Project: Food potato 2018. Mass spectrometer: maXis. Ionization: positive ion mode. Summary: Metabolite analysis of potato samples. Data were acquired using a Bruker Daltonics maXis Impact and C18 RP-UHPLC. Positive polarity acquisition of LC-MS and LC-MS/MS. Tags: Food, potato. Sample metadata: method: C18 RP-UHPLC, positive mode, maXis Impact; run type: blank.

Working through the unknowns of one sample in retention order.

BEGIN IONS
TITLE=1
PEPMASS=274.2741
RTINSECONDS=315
274.2744 999 C16H36NO2+ precursor
256.2636 229 C16H34NO+ (H2O lost)
106.0875 57
230.2454 55 C14H32NO+ (C2H4O lost)
END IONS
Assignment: Ion C16H36NO2+, likely [M+H]+ of C16H35NO2; structure open.

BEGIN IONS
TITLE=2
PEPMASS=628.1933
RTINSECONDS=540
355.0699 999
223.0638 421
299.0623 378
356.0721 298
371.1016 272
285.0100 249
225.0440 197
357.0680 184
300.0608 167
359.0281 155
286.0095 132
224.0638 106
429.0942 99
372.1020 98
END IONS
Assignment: Likely siloxane background ion.

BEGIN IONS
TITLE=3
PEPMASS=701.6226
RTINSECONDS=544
384.3265 999 C26H42NO+
401.3529 472 C26H45N2O+
385.3301 335
665.5980 325 C44H77N2O2+ (2 H2O lost)
666.6033 203
402.3571 170
355.3005 116 C25H39O+
105.0692 43 C8H9+
386.3322 43
367.3004 40
667.6060 36
131.0858 34
356.3014 24
403.3625 22
END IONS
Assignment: Tentative composition C44H81N2O4+.
Chance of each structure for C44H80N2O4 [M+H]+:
  CCCCCCC(O)CCCCCCCCCCC(=O)NCc1cccc(CNC(=O)CCCCCCCCCCC(O)CCCCCC)c1 (0.28)
  CCCCCCC(O)CCCCCCCCCCC(=O)NCc1ccc(CNC(=O)CCCCCCCCCCC(O)CCCCCC)cc1 (0.17)
  CCCCCCCC(O)CCCCCCCCCC(=O)NCc1cccc(CNC(=O)CCCCCCCCCC(O)CCCCCCC)c1 (0.03)
  none of these (0.52)

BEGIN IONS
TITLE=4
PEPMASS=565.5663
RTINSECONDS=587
310.3108 999 C20H40NO+
282.2797 911 C18H36NO+
299.3055 336 C18H39N2O+
327.3365 252 C20H43N2O+
283.2808 170
281.2947 152 C18H37N2+
311.3159 143
309.3256 123 C20H41N2+
565.5637 113 C36H73N2O2+ precursor
328.3370 88
300.3098 83
563.3677 60
284.2944 41 C18H38NO+
END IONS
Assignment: Likely N-[2-(hexadecanoylamino)ethyl]octadecanamide, CCCCCCCCCCCCCCCCCC(=O)NCCNC(=O)CCCCCCCCCCCCCCC or a close isomer (C36H72N2O2, [M+H]+).
Chance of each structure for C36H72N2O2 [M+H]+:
  N-[2-(hexadecanoylamino)ethyl]octadecanamide, CCCCCCCCCCCCCCCCCC(=O)NCCNC(=O)CCCCCCCCCCCCCCC (0.73)
  none of these (0.27)

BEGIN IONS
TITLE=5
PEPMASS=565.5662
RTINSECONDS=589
282.2799 999 C18H36NO+
310.3106 917 C20H40NO+
299.3059 266 C18H39N2O+
311.3150 261
327.3369 246 C20H43N2O+
283.2828 244
309.3275 166 C20H41N2+
281.2942 154 C18H37N2+
565.5710 101 C36H73N2O2+ precursor
300.3088 72
328.3417 67
312.3199 32
END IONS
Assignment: Likely N-[2-(hexadecanoylamino)ethyl]octadecanamide, CCCCCCCCCCCCCCCCCC(=O)NCCNC(=O)CCCCCCCCCCCCCCC or a close isomer (C36H72N2O2, [M+H]+).
Chance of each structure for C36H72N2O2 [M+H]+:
  N-[2-(hexadecanoylamino)ethyl]octadecanamide, CCCCCCCCCCCCCCCCCC(=O)NCCNC(=O)CCCCCCCCCCCCCCC (0.73)
  none of these (0.27)

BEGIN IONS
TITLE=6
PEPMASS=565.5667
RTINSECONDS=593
310.3107 999 C20H40NO+
282.2789 984 C18H36NO+
311.3147 272
299.3065 247 C18H39N2O+
327.3375 235 C20H43N2O+
283.2820 224
309.3266 162 C20H41N2+
281.2945 148 C18H37N2+
565.5667 91 C36H73N2O2+ precursor
300.3104 53
328.3412 46
312.3156 23
END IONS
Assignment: Likely N-[2-(hexadecanoylamino)ethyl]octadecanamide, CCCCCCCCCCCCCCCCCC(=O)NCCNC(=O)CCCCCCCCCCCCCCC or a close isomer (C36H72N2O2, [M+H]+).
Chance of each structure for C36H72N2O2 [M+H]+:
  N-[2-(hexadecanoylamino)ethyl]octadecanamide, CCCCCCCCCCCCCCCCCC(=O)NCCNC(=O)CCCCCCCCCCCCCCC (0.73)
  none of these (0.27)

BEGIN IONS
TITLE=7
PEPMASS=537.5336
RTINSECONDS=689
282.2790 999 C18H36NO+
299.3051 257 C18H39N2O+
283.2821 209
281.2941 156 C18H37N2+
537.5335 36 C34H69N2O2+ precursor
300.3113 31
284.2833 26
310.3134 22
END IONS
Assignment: [M+H]+ of C34H68N2O2; a weak lead is N-[2-(hexadecanoylamino)ethyl]hexadecanamide, CCCCCCCCCCCCCCCC(=O)NCCNC(=O)CCCCCCCCCCCCCCC or something close to it.
Chance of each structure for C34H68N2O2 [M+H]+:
  N-[2-(hexadecanoylamino)ethyl]hexadecanamide, CCCCCCCCCCCCCCCC(=O)NCCNC(=O)CCCCCCCCCCCCCCC (0.68)
  none of these (0.32)

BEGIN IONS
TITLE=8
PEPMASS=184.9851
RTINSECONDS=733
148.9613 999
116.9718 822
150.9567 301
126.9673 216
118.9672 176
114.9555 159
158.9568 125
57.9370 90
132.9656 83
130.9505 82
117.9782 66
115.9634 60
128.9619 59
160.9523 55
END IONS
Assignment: Likely inorganic or metal-containing ion.

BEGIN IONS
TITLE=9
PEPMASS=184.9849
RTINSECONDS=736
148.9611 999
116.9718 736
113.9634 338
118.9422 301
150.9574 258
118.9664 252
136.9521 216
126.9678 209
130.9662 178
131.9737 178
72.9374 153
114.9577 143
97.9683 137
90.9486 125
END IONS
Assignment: Likely inorganic or metal-containing ion.
